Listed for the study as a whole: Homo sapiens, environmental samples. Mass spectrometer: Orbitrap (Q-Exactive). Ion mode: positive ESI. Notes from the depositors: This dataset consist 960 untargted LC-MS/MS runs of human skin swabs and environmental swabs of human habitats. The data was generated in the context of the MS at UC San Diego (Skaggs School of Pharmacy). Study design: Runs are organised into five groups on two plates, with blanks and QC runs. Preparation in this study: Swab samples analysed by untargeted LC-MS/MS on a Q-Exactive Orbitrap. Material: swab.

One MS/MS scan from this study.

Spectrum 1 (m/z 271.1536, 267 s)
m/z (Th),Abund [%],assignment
81.0704,42,C6H9+
83.0861,31,C6H11+
95.0859,37,C7H11+
109.1015,37,C8H13+
133.1012,73,C10H13+
161.0959,57,C11H13O+
179.1065,34,C11H15O2+
189.0908,37,C12H13O2+
225.1118,45,C12H17O4+
240.2318,100,
Which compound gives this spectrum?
Ion C14H23O5+, likely [M+H]+ of C14H22O5; structure open.
